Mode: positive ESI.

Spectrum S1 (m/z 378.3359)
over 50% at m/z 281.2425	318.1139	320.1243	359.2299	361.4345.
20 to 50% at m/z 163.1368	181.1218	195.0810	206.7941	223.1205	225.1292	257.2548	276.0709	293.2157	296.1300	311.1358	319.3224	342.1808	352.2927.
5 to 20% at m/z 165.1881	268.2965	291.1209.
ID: The ion is C22H45NNaO2+. This ion alone may not settle the call. Much of the strong signal is not assigned to this ion. Eluted at 29.7 min.

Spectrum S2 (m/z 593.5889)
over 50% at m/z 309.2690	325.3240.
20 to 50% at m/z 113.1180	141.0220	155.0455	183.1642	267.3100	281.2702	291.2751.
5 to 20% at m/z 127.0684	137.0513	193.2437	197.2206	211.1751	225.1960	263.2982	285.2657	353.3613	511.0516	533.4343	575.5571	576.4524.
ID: Ion formula probably C39H77O3+. This scan alone may not settle the call. Much of the strong signal is not assigned to this ion. Eluted at 29.9 min.

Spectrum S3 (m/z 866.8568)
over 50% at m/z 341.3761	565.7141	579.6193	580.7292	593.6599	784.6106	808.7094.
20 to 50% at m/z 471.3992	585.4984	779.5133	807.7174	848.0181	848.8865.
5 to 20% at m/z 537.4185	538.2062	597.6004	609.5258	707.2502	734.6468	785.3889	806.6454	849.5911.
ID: Ion formula probably C55H112NO5+. Eluted at 29.9 min.

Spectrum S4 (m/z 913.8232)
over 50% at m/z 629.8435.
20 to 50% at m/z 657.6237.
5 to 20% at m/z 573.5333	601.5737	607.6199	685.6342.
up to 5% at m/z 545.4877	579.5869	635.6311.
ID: The ion is C57H110NaO6+. This scan alone may not settle the call. Much of the strong signal is not assigned to this ion. Eluted at 29.6 min.

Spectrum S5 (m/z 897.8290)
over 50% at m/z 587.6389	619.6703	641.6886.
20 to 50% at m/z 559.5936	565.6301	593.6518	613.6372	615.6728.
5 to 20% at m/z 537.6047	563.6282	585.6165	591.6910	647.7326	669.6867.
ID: Ion formula probably C57H110NaO5+. This ion alone may not settle the call. Eluted at 29.8 min.

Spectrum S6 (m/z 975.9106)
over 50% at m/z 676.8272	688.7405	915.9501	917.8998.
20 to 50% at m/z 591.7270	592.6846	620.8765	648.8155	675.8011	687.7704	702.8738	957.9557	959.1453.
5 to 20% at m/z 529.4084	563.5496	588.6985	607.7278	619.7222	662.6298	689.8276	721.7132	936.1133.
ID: Ion formula probably C61H119N2O6+. This ion alone may not settle the call. Eluted at 29.6 min.

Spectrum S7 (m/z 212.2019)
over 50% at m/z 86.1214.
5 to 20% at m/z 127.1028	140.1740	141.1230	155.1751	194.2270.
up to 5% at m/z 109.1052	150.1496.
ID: Ion formula probably C13H26NO+. This scan alone may not settle the call. Much of the strong signal is not assigned to this ion. Eluted at 29.7 min.

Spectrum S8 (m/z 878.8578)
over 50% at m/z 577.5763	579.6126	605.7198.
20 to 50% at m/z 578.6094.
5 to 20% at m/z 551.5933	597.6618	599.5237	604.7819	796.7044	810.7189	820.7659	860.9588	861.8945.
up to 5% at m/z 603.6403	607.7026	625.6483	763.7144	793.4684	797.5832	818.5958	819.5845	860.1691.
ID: The ion is C56H112NO5+. This scan alone may not settle the call. Eluted at 29.7 min.

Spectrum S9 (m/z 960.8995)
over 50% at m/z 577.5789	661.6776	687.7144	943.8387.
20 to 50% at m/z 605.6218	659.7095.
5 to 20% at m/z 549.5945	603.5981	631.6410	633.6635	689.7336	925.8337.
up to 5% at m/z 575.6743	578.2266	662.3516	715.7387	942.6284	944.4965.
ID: Ion formula probably C61H118NO6+. Eluted at 29.5 min.

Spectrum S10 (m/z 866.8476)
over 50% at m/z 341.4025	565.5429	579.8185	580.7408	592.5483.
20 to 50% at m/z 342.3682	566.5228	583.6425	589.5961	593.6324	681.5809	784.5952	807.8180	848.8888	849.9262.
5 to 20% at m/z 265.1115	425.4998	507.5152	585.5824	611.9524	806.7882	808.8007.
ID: Ion formula probably C55H110NO5+. The selected precursor is its M+2 isotope peak. Eluted at 29.4 min.

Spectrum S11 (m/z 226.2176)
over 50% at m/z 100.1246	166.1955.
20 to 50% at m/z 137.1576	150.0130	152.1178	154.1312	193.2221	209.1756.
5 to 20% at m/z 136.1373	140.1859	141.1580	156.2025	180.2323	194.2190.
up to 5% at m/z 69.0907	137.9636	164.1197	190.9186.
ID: Ion formula probably C14H28NO+. Much of the strong signal is not assigned to this ion. Eluted at 29.6 min.

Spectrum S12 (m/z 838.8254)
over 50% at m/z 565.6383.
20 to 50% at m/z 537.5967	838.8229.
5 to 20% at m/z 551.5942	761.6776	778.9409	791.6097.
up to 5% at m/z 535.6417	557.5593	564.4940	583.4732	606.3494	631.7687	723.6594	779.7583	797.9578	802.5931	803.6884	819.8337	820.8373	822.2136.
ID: Ion formula probably C53H108NO5+. This scan alone may not settle the call. Eluted at 29.5 min.

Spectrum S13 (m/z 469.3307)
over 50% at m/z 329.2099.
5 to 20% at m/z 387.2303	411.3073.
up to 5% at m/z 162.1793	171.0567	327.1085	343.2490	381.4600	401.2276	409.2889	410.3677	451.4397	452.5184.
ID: Ion formula probably C28H46NaO4+. Eluted at 29.8 min.

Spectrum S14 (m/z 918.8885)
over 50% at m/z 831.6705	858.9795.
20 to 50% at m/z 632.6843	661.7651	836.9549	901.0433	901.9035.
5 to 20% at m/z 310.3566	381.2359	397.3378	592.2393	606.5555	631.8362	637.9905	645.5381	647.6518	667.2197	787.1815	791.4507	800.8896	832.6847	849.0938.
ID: Ion formula probably C59H116NO5+. This scan alone may not settle the call. Eluted at 29.8 min.

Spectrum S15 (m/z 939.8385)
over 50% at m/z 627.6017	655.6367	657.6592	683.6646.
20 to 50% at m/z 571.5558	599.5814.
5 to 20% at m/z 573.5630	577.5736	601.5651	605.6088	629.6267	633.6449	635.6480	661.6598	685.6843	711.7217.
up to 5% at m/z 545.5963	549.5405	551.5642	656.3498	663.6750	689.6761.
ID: Ion formula probably C59H112NaO6+. This scan alone may not settle the call. Eluted at 29.6 min.

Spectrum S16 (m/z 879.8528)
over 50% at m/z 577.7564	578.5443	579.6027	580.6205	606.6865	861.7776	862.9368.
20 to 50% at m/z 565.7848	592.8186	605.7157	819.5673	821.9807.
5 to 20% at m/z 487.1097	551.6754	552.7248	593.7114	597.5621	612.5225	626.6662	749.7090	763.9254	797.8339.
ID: Ion formula probably C55H111N2O5+. This ion alone may not settle the call. Eluted at 29.5 min.

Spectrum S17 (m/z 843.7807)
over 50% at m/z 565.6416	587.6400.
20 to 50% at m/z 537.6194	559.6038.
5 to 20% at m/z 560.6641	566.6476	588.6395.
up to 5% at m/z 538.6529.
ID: Ion formula probably C53H104NaO5+. This ion alone may not settle the call. Eluted at 29.5 min.

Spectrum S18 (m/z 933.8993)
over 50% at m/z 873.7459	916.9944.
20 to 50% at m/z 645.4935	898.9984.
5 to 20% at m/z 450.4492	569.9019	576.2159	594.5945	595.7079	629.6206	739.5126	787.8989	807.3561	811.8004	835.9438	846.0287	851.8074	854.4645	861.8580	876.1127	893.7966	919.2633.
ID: Ion formula probably C59H117N2O5+. This ion alone may not settle the call. Eluted at 29.9 min.

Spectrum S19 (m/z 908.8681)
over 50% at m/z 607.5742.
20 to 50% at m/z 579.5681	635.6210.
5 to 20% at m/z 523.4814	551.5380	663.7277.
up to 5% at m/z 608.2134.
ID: The ion is C57H114NO6+. This scan alone may not settle the call. Eluted at 29.6 min.

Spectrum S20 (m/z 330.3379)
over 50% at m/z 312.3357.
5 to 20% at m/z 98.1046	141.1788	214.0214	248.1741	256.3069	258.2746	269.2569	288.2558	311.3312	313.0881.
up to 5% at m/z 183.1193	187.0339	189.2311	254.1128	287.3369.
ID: Ion formula probably C20H44NO2+. Much of the strong signal is not assigned to this ion. Eluted at 29.6 min.

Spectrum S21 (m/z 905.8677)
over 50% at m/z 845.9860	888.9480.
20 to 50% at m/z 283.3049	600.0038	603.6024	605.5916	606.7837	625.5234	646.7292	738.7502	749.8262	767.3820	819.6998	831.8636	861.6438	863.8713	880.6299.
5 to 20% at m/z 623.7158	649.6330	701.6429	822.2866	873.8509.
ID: Ion formula probably C57H113N2O5+. This ion alone may not settle the call. Eluted at 29.4 min.

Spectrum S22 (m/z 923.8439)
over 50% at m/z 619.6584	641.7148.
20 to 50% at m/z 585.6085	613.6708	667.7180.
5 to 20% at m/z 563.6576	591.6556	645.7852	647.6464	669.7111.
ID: Ion formula probably C59H112NaO5+. This ion alone may not settle the call. Eluted at 29.8 min.

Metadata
Species: Homo sapiens
MS platform: LTQ Orbitrap Velos
Sample metadata: time: 48 h; material: cells; treatment: viral protein M plasmid; strain: HEK293T
Title: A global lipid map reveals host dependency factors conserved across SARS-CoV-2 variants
